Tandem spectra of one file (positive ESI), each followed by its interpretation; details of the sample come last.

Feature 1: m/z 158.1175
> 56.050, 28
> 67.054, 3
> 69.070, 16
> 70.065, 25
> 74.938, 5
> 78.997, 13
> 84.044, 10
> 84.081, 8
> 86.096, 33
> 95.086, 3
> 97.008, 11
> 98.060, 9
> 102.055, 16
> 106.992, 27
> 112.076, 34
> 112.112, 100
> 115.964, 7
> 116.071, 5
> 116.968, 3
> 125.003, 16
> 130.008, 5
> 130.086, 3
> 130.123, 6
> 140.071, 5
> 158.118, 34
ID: C8H16NO2+; most likely C8H15NO2 as [M+H]+. No structure assigned. Estimated probability 0.83. Observed at 371 s.
Chance of each structure for C8H15NO2 [M+H]+: 2-(ethenylamino)-4-methylpentanoic acid, C=CNC(CC(C)C)C(=O)O 0.12 | 2-methyl-4-(2-methylpropyl)-1,3-oxazolidin-5-one, CC(C)CC1NC(C)OC1=O 0.04 | something else 0.84
Peak formulas, by exact mass: 56.050 C3H6N+ | 69.070 C5H9+ (C3H7NO2 lost) | 70.065 C4H8N+ (C4H8O2 lost) | 84.044 C4H6NO+ (C4H10O lost) | 84.081 C5H10N+ (C3H6O2 lost) | 86.096 C5H12N+ (C3H4O2 lost) | 98.060 C5H8NO+ (C3H8O lost) | 102.055 C4H8NO2+ (C4H8 lost) | 112.076 C6H10NO+ (C2H6O lost) | 112.112 C7H14N+ (CH2O2 lost) | 116.071 C5H10NO2+ (C3H6 lost) | 130.123 C7H16NO+ (CO lost) | 158.118 precursor

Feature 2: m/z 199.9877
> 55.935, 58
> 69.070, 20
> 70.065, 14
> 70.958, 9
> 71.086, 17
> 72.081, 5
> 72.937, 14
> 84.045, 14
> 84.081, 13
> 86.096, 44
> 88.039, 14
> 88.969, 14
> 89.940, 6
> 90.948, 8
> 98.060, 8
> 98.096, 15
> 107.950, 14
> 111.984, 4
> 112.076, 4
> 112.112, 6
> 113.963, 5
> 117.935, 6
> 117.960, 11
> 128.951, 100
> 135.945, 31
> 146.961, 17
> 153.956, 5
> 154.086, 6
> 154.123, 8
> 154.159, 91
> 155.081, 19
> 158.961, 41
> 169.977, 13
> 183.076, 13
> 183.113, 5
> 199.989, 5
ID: Reads as inorganic or metal-containing ion. Estimated probability 0.80. Observed at 363 s.

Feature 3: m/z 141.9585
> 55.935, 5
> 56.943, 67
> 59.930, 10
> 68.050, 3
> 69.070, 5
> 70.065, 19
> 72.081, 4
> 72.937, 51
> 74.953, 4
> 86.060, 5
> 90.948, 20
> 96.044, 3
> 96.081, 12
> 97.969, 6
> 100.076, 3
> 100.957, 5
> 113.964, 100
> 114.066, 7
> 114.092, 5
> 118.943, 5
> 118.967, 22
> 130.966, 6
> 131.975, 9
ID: Reads as inorganic or metal-containing ion. Estimated probability 0.80. Observed at 367 s.

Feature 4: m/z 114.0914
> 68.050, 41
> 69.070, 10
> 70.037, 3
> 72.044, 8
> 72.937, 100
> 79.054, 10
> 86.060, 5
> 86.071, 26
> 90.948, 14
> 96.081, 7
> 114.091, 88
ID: C6H12NO+; most likely C6H11NO as [M+H]+. No structure assigned. Observed at 365 s.

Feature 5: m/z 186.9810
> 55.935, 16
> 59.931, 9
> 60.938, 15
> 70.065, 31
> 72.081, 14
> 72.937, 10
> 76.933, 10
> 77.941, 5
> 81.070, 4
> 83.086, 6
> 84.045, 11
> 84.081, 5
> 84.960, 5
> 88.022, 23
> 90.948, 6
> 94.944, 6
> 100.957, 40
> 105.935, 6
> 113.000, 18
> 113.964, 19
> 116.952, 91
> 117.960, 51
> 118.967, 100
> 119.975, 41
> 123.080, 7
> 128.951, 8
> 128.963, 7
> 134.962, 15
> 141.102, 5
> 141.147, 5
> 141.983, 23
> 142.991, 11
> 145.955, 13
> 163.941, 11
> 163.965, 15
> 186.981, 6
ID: Reads as inorganic or metal-containing ion. Estimated probability 0.80. Observed at 371 s.

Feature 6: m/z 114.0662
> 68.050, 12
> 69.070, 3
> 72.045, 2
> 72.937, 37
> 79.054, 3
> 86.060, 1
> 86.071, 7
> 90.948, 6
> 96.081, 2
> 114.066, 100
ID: Ion formula probably C4H8N3O+. Observed at 368 s.

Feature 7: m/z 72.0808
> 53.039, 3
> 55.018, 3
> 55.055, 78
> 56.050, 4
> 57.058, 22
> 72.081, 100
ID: Ion formula C4H10N+; adduct and structure open. Estimated probability 1.00. Observed at 372 s.
Peak formulas, by exact mass: 55.055 C4H7+ (NH3 lost) | 56.050 C3H6N+ (CH4 lost) | 72.081 precursor

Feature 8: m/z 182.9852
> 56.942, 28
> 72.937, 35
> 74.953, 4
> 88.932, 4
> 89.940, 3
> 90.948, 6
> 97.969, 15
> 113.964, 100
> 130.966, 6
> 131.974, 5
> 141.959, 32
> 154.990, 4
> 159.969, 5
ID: Reads as inorganic or metal-containing ion. Estimated probability 0.80. Observed at 369 s.

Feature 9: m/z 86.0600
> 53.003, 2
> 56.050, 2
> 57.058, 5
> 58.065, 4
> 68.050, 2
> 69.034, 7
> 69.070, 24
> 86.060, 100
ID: C4H8NO+; most likely C4H7NO as [M+H]+. No structure assigned. Observed at 370 s.

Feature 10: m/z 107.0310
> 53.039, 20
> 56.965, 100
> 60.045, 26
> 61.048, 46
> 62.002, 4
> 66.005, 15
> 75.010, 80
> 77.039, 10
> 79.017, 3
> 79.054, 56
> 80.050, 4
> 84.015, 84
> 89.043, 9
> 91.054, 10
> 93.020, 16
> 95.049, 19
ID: Formula: undetermined. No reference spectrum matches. Observed at 367 s.

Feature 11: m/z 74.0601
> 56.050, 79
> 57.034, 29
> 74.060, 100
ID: C3H8NO+; most likely C3H7NO as [M+H]+. No structure assigned. Estimated probability 0.92. Observed at 365 s.
Chance of each structure for C3H7NO [M+H]+: Aminoacetone, CC(=O)CN 0.32 | something else 0.68
Peak formulas, by exact mass: 56.050 C3H6N+ (H2O lost) | 57.034 C3H5O+ (NH3 lost) | 74.060 precursor

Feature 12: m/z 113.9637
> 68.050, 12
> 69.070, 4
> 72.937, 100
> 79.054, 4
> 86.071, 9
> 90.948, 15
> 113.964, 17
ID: Probably not a sample metabolite as such: iron adduct ion, FeC2H4NO+. Estimated probability 0.97. Observed at 372 s.

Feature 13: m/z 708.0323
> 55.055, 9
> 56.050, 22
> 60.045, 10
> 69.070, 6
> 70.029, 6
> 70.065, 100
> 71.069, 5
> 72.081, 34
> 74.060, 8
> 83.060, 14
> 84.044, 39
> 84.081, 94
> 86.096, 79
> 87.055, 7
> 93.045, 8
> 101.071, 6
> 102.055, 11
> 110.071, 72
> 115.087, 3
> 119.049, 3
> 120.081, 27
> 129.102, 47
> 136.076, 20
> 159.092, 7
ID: Fragments with one fitting formula: 159.092 C10H11N2+, 136.076 C8H10NO+, 129.102 C6H13N2O+, 120.081 C8H10N+, 110.071 C5H8N3+, 102.055 C4H8NO2+, 101.071 C4H9N2O+, 93.045 C5H5N2+, 87.055 C3H7N2O+, 86.096 C5H12N+, 84.081 C5H10N+, 84.044 C4H6NO+, 83.060 C4H7N2+, 74.060 C3H8NO+, 72.081 C4H10N+, 70.065 C4H8N+, 70.029 C3H4NO+, 69.070 C5H9+, 60.045 C2H6NO+, 56.050 C3H6N+, 55.055 C4H7+. Formula: undetermined. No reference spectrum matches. Observed at 371 s.

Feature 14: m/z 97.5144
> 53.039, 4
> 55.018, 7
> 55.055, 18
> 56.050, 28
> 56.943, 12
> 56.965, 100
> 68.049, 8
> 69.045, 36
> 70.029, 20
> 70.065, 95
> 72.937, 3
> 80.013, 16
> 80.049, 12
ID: Formula: undetermined. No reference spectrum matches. Observed at 367 s.

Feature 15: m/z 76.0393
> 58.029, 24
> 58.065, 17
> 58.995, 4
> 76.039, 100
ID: C2H6NO2+; most likely C2H5NO2 as [M+H]+. No structure assigned. Estimated probability 0.99. Observed at 369 s.
Chance of each structure for C2H5NO2 [M+H]+: Glycine, NCC(=O)O 0.39 | 2-hydroxyacetamide, NC(=O)CO 0.03 | something else 0.58
Peak formulas, by exact mass: 58.029 C2H4NO+ (H2O lost) | 76.039 precursor

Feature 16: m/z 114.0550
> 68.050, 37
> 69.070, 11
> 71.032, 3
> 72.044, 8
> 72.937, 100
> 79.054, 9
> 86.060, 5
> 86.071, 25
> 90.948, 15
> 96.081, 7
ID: C5H8NO2+; most likely C5H7NO2 as [M+H]+. No structure assigned. Observed at 365 s.

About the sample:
Organism: Mus musculus
Mass spectrometer: Q Exactive
Preparation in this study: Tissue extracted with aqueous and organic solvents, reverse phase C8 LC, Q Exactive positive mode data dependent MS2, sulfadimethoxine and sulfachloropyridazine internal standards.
Sample metadata: distance from anus: 25 cm; method: C8 reverse phase, positive mode, Q Exactive ddMS2; time: 89 days post infection; health: Chagas disease; material: small intestine tissue; setting: jejunum; treatment: Trypanosoma cruzi infection
Project: Mice GIMap Small-Intestine Positive
MassIVE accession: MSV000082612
